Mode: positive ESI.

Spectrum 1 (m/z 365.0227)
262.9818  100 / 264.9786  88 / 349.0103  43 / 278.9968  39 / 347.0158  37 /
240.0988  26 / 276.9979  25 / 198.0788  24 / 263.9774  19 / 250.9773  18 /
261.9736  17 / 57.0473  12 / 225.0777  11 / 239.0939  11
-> No confident match or formula. Elutes at 1.3 min.

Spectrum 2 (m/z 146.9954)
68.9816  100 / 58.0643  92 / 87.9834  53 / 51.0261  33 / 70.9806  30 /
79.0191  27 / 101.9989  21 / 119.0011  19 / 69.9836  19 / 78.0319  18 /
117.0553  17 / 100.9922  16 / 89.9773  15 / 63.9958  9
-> Reads as inorganic or metal-containing ion. A better scan would help confirm this. Estimated probability 0.78. Elutes at 0.9 min.

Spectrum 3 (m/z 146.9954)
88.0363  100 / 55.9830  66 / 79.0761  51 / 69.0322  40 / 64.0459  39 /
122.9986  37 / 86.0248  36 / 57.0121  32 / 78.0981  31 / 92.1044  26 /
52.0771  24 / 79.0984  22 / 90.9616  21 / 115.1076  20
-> Ion formula probably C4H4ClN2O2+. A better scan would help confirm this. Much of the strong signal is not assigned to this ion. Elutes at 1.0 min.

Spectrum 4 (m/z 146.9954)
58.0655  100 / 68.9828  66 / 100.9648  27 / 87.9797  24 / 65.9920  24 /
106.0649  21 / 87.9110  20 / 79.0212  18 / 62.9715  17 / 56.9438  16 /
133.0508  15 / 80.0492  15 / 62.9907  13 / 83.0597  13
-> Reads as inorganic or metal-containing ion. A better scan would help confirm this. Estimated probability 0.76. Elutes at 0.9 min.

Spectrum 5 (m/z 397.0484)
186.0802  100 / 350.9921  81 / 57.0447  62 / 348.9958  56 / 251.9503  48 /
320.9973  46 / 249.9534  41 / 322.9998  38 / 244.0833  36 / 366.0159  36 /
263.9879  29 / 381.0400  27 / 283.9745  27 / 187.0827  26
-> Low-mass fragments fit 57.0447 C2H5N2+. Elutes at 1.2 min.

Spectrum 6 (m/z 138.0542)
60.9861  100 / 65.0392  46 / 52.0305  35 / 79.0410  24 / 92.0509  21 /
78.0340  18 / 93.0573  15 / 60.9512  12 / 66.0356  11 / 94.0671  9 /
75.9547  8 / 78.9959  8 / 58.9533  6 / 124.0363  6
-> Composition C7H8NO2+; not identified further. A better scan would help confirm this. Elutes at 1.3 min.

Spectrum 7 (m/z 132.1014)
58.0656  100 [C3H8N+ (C3H6O2 lost)] / 59.0720  18 / 55.9347  11 / 56.9399  3 / 60.0786  3 /
71.9305  2 / 94.0381  2
-> Likely formula C6H13NO2 ([M+H]+, ion C6H14NO2+). Estimated probability 0.72. Elutes at 0.9 min.

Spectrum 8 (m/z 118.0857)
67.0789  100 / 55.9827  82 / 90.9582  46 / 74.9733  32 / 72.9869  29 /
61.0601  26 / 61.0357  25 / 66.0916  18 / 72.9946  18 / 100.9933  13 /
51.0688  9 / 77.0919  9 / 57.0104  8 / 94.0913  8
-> Ion formula probably C5H12NO2+. Much of the strong signal is not assigned to this ion. Elutes at 1.0 min.

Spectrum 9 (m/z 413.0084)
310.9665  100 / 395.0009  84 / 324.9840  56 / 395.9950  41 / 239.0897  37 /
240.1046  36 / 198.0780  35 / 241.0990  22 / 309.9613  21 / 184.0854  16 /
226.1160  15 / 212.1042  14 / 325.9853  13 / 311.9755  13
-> Mass differences fit H2O to 395.0009. Elutes at 1.1 min.

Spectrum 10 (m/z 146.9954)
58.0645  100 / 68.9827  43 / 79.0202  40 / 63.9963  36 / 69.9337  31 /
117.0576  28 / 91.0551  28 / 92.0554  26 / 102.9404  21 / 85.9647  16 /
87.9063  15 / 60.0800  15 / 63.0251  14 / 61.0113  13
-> Reads as inorganic or metal-containing ion. A better scan would help confirm this. Estimated probability 0.77. Elutes at 1.0 min.

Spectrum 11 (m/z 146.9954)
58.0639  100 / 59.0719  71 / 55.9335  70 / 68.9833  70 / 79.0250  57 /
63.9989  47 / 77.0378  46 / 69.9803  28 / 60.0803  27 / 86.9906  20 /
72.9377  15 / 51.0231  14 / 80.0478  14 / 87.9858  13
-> Reads as inorganic or metal-containing ion. A better scan would help confirm this. Estimated probability 0.77. Elutes at 1.0 min.

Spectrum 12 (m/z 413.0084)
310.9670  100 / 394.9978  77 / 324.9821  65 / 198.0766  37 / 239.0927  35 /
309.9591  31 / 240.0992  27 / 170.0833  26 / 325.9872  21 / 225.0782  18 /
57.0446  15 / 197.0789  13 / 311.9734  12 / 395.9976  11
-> Mass differences fit H2O to 394.9978. Low-mass fragments fit 57.0446 C2H5N2+. Elutes at 1.1 min.

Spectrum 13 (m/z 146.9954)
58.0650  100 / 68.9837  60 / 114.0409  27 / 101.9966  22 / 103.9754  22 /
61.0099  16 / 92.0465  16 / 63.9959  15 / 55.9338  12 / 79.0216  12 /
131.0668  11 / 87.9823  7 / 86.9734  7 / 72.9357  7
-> Ion formula probably C4H4ClN2O2+. A better scan would help confirm this. Much of the strong signal is not assigned to this ion. Elutes at 1.0 min.

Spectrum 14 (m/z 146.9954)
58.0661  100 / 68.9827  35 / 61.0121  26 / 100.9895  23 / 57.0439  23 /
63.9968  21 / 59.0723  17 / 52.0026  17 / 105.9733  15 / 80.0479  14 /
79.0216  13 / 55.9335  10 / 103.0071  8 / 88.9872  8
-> Reads as inorganic or metal-containing ion. A better scan would help confirm this. Estimated probability 0.78. Elutes at 0.9 min.

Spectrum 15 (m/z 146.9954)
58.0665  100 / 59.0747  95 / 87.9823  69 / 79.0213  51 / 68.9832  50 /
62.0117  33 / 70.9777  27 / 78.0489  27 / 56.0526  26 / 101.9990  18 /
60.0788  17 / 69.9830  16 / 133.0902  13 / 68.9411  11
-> Reads as inorganic or metal-containing ion. A better scan would help confirm this. Estimated probability 0.78. Elutes at 1.0 min.

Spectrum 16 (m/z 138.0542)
60.9875  100 / 79.0423  63 / 51.0232  47 [C4H3+ (C3H5NO2 lost)] / 92.0491  44 [C6H6N+ (CH2O2 lost)] / 65.0386  37 [C5H5+ (C2H3NO2 lost)] /
94.0647  37 [C6H8N+ (CO2 lost)] / 66.0458  32 / 52.0304  30 / 66.0349  26 [C4H4N+ (C3H4O2 lost)] / 78.0324  24 [C5H4N+ (C2H4O2 lost)] /
76.9621  16 / 74.0178  13 / 89.0416  13 / 67.0488  13
-> Composition C7H8NO2+; not identified further. Class: Pyridines and derivatives. Estimated probability 1.00. Elutes at 1.2 min.

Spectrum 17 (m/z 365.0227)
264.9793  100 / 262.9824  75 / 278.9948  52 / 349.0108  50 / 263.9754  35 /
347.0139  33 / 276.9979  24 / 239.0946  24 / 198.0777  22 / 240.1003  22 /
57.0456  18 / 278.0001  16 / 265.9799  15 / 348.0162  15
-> Mass differences fit H2O to 347.0139. Low-mass fragments fit 57.0456 C2H5N2+. Elutes at 1.4 min.

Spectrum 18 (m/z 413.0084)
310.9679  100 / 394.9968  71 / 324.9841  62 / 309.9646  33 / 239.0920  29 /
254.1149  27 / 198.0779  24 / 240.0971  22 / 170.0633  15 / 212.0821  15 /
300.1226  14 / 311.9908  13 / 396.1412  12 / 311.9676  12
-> Mass differences fit H2O to 394.9968. Tentative formulas, best first: C17H13BrF3N2O2+ (score 0.62, explains 80%). The first would be C17H12BrF3N2O2 as [M+H]+. Assuming C17H13BrF3N2O2+: assigned ions: 394.9968 C17H11BrF3N2O+, 324.9841 C15H9BrF3+, 310.9679 C14H7BrF3+. Elutes at 1.1 min.

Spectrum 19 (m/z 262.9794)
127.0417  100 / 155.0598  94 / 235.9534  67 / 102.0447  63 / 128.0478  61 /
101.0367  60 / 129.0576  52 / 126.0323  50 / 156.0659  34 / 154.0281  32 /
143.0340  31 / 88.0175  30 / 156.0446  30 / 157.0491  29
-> No confident match or formula. Elutes at 1.1 min.

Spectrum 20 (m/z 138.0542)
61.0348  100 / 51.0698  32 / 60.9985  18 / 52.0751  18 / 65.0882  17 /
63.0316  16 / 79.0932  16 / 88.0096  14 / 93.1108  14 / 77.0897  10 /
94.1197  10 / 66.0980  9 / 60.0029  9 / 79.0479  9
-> Composition C7H8NO2+; not identified further. A better scan would help confirm this. Much of the strong signal is not assigned to this ion. Elutes at 1.0 min.

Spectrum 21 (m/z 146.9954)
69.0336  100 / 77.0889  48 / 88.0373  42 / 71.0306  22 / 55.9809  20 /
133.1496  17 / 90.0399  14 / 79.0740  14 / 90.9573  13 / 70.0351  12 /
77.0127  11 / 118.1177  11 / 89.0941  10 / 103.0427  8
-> Ion formula probably C4H4ClN2O2+. A better scan would help confirm this. Much of the strong signal is not assigned to this ion. Elutes at 0.9 min.

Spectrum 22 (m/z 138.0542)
79.0444  100 / 92.0484  63 [C6H6N+ (CH2O2 lost)] / 52.0307  47 / 53.0392  42 [C4H5+ (C3H3NO2 lost)] / 66.0475  39 /
67.0438  36 / 78.0350  36 [C5H4N+ (C2H4O2 lost)] / 66.0349  29 [C4H4N+ (C3H4O2 lost)] / 55.0269  27 / 93.0558  26 /
65.0386  22 [C5H5+ (C2H3NO2 lost)] / 88.0185  18 / 113.0407  11 / 138.0553  9 [C7H8NO2+ precursor]
-> Composition C7H8NO2+; not identified further. Class: Pyridines and derivatives. A better scan would help confirm this. Estimated probability 0.98. Elutes at 1.1 min.

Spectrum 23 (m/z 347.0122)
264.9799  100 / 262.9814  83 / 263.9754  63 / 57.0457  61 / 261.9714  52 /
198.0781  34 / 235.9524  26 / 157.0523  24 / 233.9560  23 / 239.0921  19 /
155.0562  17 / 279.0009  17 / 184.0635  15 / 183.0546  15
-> Reads as inorganic or metal-containing ion. Estimated probability 0.80. Elutes at 1.2 min.

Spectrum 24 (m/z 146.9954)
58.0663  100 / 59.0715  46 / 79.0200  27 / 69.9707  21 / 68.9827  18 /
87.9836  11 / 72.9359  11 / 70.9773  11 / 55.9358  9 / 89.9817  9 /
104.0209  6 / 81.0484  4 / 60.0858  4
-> Reads as inorganic or metal-containing ion. A better scan would help confirm this. Estimated probability 0.75. Elutes at 1.0 min.

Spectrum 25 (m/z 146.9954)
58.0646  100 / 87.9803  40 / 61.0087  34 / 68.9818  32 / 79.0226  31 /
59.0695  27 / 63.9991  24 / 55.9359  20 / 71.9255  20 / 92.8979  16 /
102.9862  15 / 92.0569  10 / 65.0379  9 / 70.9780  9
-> Reads as inorganic or metal-containing ion. A better scan would help confirm this. Estimated probability 0.75. Elutes at 1.0 min.

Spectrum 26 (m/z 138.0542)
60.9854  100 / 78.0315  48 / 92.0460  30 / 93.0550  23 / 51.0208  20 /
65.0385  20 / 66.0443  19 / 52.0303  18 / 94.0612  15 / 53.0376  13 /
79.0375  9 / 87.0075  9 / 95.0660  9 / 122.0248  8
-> Composition C7H8NO2+; not identified further. A better scan would help confirm this. Much of the strong signal is not assigned to this ion. Elutes at 1.3 min.

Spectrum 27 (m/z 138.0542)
60.9872  100 / 53.0376  53 [C4H5+ (C3H3NO2 lost)] / 52.0302  41 / 78.0334  38 [C5H4N+ (C2H4O2 lost)] / 51.0215  37 [C4H3+ (C3H5NO2 lost)] /
65.0376  36 [C5H5+ (C2H3NO2 lost)] / 66.0363  31 / 94.0658  31 [C6H8N+ (CO2 lost)] / 60.9489  26 / 79.0385  20 /
59.9517  18 / 80.0484  13 [C5H6N+ (C2H2O2 lost)] / 93.0570  13 / 87.9550  12
-> Composition C7H8NO2+; not identified further. Estimated probability 1.00. Elutes at 1.3 min.

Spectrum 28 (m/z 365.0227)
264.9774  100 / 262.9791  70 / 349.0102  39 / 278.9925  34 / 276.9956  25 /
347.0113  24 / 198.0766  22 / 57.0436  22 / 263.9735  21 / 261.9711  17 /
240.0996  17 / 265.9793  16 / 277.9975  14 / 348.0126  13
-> Mass differences fit H2O to 347.0113. Low-mass fragments fit 57.0436 C2H5N2+. Elutes at 1.3 min.

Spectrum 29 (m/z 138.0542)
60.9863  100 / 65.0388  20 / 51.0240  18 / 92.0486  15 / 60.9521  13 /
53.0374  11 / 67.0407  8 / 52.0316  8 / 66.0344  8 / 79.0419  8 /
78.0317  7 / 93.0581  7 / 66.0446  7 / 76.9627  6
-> Composition C7H8NO2+; not identified further. Much of the strong signal is not assigned to this ion. Elutes at 0.9 min.

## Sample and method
Preparation in this study: Ethanol extracts partitioned with n-BuOH, analysed by UPLC-QTOF-MS/MS (Agilent 6545); pure compounds run as authentic standards.
Study design: The study prioritised one sponge extract containing a new alkaloid family.
Method: UPLC-QTOF MS/MS, Agilent 6545
Run type: standard
Title: Marine Specimens Lab
